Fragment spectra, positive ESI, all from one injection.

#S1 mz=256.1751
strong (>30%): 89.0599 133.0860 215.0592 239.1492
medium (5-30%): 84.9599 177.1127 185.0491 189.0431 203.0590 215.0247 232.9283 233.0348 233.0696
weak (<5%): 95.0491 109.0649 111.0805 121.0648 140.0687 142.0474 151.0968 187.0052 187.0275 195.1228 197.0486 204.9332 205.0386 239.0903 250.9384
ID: [M+NH4]+ of C10H22O6; best candidate, uncertain: pentaethylene glycol, OCCOCCOCCOCCOCCO. Class: Organooxygen compounds. It comes off at 42 s.
Structure candidates for C10H22O6 [M+NH4]+, most likely first: pentaethylene glycol, OCCOCCOCCOCCOCCO (0.53); none of these (0.47)
Peak assignments: 239.1492: C10H23O6+ (NH3 lost); 195.1228: C8H19O5+ (C2H7NO lost); 177.1127: C8H17O4+ (C2H9NO2 lost); 109.0649: C7H9O+ (C3H17NO5 lost); 89.0599: C4H9O2+ (C6H17NO4 lost)

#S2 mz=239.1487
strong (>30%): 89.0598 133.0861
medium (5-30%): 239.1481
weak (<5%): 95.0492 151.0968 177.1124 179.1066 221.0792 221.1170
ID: Likely pentaethylene glycol, OCCOCCOCCOCCOCCO (C10H22O6, [M+H]+). Class: Organooxygen compounds. It comes off at 51 s.
Structure candidates for C10H22O6 [M+H]+, most likely first: pentaethylene glycol, OCCOCCOCCOCCOCCO (0.87); none of these (0.13)
Peak assignments: 239.1481: precursor; 89.0598: C4H9O2+ (C6H14O4 lost)

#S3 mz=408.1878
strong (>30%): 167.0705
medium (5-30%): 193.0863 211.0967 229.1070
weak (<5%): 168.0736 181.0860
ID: Tentatively COc1cc(CC(O)CO)cc(OC)c1OC1OC(CO)C(O)C(O)C1O or a related isomer (C17H26O10, [M+NH4]+). It comes off at 52 s.
Structure candidates for C17H26O10 [M+NH4]+, most likely first: COc1cc(CC(O)CO)cc(OC)c1OC1OC(CO)C(O)C(O)C1O (0.53); Todatriol glucoside, COc1cc(CC(O)COC2OC(CO)C(O)C(O)C2O)cc(O)c1OC (0.10); COc1cc(CC(O)COC2OC(CO)C(O)C(O)C2O)cc(OC)c1O (0.06); none of these (0.31)
Peak assignments: 229.1070: C11H17O5+ (C6H13NO5 lost); 211.0967: C11H15O4+ (C6H15NO6 lost); 193.0863: C11H13O3+; 181.0860: C10H13O3+; 167.0705: C9H11O3+

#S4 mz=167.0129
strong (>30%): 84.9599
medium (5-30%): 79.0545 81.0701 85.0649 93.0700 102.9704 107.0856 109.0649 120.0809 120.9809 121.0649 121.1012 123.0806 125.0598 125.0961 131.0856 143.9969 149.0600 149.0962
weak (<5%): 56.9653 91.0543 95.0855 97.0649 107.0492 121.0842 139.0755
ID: Likely calcium adduct ion: CaC5H7N2O2+. It comes off at 44 s.

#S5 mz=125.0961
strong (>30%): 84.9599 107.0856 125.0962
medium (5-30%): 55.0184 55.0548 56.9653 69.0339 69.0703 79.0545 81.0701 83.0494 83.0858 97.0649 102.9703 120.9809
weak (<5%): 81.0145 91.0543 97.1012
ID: Likely formula C8H12O ([M+H]+, ion C8H13O+). It comes off at 49 s.

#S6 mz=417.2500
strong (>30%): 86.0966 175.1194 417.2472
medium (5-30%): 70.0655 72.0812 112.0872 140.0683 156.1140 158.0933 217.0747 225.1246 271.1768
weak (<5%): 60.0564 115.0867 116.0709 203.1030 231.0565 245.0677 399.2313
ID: By mass alone: 116.0709 C5H10NO2+, 86.0966 C5H12N+, 72.0812 C4H10N+, 70.0655 C4H8N+. Often a marker: 86.0966 (leucine or isoleucine immonium), 70.0655 (proline immonium); isomers are possible. Tentative formulas, best first: C22H33N4O4+ (92% of fragment height). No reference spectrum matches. It comes off at 52 s.

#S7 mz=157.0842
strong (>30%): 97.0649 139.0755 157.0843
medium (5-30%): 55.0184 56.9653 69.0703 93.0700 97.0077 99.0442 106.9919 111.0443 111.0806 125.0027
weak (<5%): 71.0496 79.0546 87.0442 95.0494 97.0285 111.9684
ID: Ion formula probably C6H14NaO3+. A better scan would help confirm this. It comes off at 47 s.
Peak assignments: 157.0843: precursor; 97.0649: C6H9O+ (H5NaO2 lost); 87.0442: C4H7O2+ (C2H7NaO lost); 71.0496: C4H7O+ (C2H7NaO2 lost); 69.0703: C5H9+ (CH5NaO3 lost); 55.0184: C3H3O+ (C3H11NaO2 lost)

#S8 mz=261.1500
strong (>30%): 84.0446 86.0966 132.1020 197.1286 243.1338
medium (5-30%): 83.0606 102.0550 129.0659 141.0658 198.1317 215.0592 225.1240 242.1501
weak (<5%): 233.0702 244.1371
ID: No confident formula. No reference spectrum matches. It comes off at 43 s.

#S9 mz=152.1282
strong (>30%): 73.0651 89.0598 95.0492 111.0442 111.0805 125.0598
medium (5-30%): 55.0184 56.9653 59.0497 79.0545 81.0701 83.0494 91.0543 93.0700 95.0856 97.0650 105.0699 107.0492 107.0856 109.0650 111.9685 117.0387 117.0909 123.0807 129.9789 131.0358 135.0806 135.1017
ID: [M+NH4]+ of C6H14O3; best candidate, uncertain: 2-(2-Ethoxyethoxy)ethanol, CCOCCOCCO. Some main peaks are unassigned, so the spectrum may be mixed. It comes off at 44 s.

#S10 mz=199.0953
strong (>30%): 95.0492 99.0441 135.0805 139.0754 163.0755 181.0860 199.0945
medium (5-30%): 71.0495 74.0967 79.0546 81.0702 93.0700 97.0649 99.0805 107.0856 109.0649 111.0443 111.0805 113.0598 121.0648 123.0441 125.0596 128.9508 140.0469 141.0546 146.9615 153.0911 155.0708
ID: Mass differences fit H2O to 181.0860, 2 H2O to 163.0755, CH2O2 to 153.0911, C2H4O2 to 139.0754. By mass alone: 107.0856 C8H11+, 93.0700 C7H9+, 81.0702 C6H9+, 79.0546 C6H7+. No confident formula. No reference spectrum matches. It comes off at 43 s.

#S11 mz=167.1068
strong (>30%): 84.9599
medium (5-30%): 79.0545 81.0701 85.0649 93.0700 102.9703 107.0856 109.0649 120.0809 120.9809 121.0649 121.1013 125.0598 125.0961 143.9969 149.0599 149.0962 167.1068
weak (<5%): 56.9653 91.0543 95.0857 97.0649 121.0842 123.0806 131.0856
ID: Mass differences fit C2H4O2 to 107.0856. By mass alone: 120.0809 C8H10N+, 107.0856 C8H11+, 93.0700 C7H9+, 81.0701 C6H9+, 79.0545 C6H7+. Often a marker: 120.0809 (phenylalanine immonium); isomers are possible. No confident formula. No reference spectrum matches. It comes off at 43 s.

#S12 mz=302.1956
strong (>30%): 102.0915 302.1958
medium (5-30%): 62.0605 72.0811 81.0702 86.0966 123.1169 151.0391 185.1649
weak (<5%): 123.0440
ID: Ion formula probably C15H28NO5+. It comes off at 49 s.
Structure candidates for C15H27NO5 [M+H]+, most likely first: CC1(C)CC(OC(=O)CCC(=O)O)CC(C)(C)N1CCO (0.18); CCON1C(C)(C)CC(OC(=O)CCC(=O)O)CC1(C)C (0.05); none of these (0.77)
Peak assignments: 302.1958: precursor; 151.0391: C8H7O3+ (C7H21NO2 lost); 123.1169: C9H15+ (C6H13NO5 lost); 102.0915: C5H12NO+; 86.0966: C5H12N+; 81.0702: C6H9+; 72.0811: C4H10N+; 62.0605: C2H8NO+

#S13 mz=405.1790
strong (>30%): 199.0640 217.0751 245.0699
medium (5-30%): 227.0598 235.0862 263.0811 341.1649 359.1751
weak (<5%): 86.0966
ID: Tentative formulas, best first: C24H25N2O4+ (92% of fragment height). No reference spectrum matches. It comes off at 53 s.

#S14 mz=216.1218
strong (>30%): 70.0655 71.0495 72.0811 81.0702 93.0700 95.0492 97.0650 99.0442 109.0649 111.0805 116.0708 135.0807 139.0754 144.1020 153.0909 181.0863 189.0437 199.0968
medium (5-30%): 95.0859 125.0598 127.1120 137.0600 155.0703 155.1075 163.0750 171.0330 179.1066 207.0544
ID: Ion formula probably C10H18NO4+. It comes off at 45 s.
Peak assignments: 199.0968: C10H15O4+ (NH3 lost); 181.0863: C10H13O3+ (H2O + NH3 lost); 163.0750: C10H11O2+ (2 H2O + NH3 lost); 155.1075: C9H15O2+ (CH3NO2 lost); 155.0703: C8H11O3+ (C2H7NO lost); 153.0909: C9H13O2+ (CH5NO2 lost); 144.1020: C7H14NO2+ (C3H4O2 lost); 139.0754: C8H11O2+ (C2H7NO2 lost); 137.0600: C8H9O2+ (C2H9NO2 lost); 127.1120: C8H15O+ (C2H3NO3 lost); 125.0598: C7H9O2+ (C3H9NO2 lost); 116.0708: C5H10NO2+ (C5H8O2 lost); 111.0805: C7H11O+ (C3H7NO3 lost); 109.0649: C7H9O+ (C3H9NO3 lost); 99.0442: C5H7O2+ (C5H11NO2 lost); 97.0650: C6H9O+ (C4H9NO3 lost); 95.0859: C7H11+ (C3H7NO4 lost); 95.0492: C6H7O+ (C4H11NO3 lost); 93.0700: C7H9+ (C3H9NO4 lost); 81.0702: C6H9+ (C4H9NO4 lost); 72.0811: C4H10N+ (C6H8O4 lost); 71.0495: C4H7O+ (C6H11NO3 lost); 70.0655: C4H8N+ (C6H10O4 lost)

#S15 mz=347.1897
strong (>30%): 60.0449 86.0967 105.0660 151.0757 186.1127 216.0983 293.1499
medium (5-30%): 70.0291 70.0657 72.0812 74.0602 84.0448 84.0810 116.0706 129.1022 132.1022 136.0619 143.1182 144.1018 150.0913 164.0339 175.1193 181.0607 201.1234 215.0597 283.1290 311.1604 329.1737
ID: Ion formula probably C14H27N4O6+. A better scan would help confirm this. It comes off at 42 s.
Peak assignments: 283.1290: C13H19N2O5+ (CH8N2O lost); 216.0983: C8H14N3O4+ (C6H13NO2 lost); 201.1234: C9H17N2O3+ (C5H10N2O3 lost); 186.1127: C9H16NO3+ (C5H11N3O3 lost); 181.0607: C8H9N2O3+ (C6H18N2O3 lost); 175.1193: C6H15N4O2+ (C8H12O4 lost); 164.0339: C8H6NO3+ (C6H21N3O3 lost); 151.0757: C9H11O2+ (C5H16N4O4 lost); 150.0913: C9H12NO+ (C5H15N3O5 lost); 144.1018: C7H14NO2+; 143.1182: C7H15N2O+; 132.1022: C6H14NO2+; 129.1022: C6H13N2O+; 116.0706: C5H10NO2+; 105.0660: C3H9N2O2+; 86.0967: C5H12N+; 84.0810: C5H10N+; 84.0448: C4H6NO+; 74.0602: C3H8NO+; 72.0812: C4H10N+; 70.0657: C4H8N+; 70.0291: C3H4NO+; 60.0449: C2H6NO+

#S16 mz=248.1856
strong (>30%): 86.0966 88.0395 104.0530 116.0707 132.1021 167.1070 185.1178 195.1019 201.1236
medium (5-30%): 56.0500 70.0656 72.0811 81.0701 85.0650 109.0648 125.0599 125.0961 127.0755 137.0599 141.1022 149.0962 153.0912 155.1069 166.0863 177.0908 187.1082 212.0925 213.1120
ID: Ion formula probably C12H26NO4+. A better scan would help confirm this. It comes off at 50 s.
Peak assignments: 185.1178: C10H17O3+ (C2H9NO lost); 167.1070: C10H15O2+ (C2H11NO2 lost); 155.1069: C9H15O2+ (C3H11NO2 lost); 153.0912: C9H13O2+ (C3H13NO2 lost); 127.0755: C7H11O2+ (C5H15NO2 lost); 125.0599: C7H9O2+ (C5H17NO2 lost); 109.0648: C7H9O+ (C5H17NO3 lost); 85.0650: C5H9O+ (C7H17NO3 lost); 81.0701: C6H9+ (C6H17NO4 lost)

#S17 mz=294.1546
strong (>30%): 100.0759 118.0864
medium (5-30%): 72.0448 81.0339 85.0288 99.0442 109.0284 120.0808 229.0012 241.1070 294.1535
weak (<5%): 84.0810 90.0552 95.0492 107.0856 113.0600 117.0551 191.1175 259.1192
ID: Ion formula probably C12H24NO7+. This spectrum alone may not be enough to confirm it. It comes off at 48 s.
Structure candidates for C12H23NO7 [M+H]+, most likely first: CC(C)CC(NC(C=O)C(O)C(O)C(O)CO)C(=O)O (0.11); none of these (0.89)
Peak assignments: 294.1535: precursor; 241.1070: C12H17O5+ (2 H2O + NH3 lost); 120.0808: C8H10N+ (C4H14O7 lost); 118.0864: C5H12NO2+ (C7H12O5 lost); 117.0551: C5H9O3+ (C7H15NO4 lost); 113.0600: C6H9O2+ (C6H15NO5 lost); 109.0284: C6H5O2+ (C6H19NO5 lost); 100.0759: C5H10NO+ (C7H14O6 lost); 99.0442: C5H7O2+ (C7H17NO5 lost); 85.0288: C4H5O2+; 81.0339: C5H5O+; 72.0448: C3H6NO+

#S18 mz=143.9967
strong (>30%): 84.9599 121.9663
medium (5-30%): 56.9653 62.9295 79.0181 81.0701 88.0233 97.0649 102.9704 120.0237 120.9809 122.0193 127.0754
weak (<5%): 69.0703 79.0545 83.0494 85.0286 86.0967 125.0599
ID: Reads as inorganic or metal-containing ion. It comes off at 42 s.

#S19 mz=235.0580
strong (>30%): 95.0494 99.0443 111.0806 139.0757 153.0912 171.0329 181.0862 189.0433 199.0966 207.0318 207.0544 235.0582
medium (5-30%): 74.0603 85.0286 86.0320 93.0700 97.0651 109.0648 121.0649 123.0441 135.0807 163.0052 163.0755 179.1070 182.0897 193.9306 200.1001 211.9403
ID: Ion formula probably C10H12NaO5+. A better scan would help confirm this. Some main peaks are unassigned, so the spectrum may be mixed. It comes off at 48 s.

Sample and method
Species: Homo sapiens
Acquired on: Q Exactive
Sample metadata: extract: ethanol-water (9:1); clinical group: healthy; material: vagina; method: C18 positive ESI, Q Exactive
Study: Amerindians UrbanizationGradient
Repository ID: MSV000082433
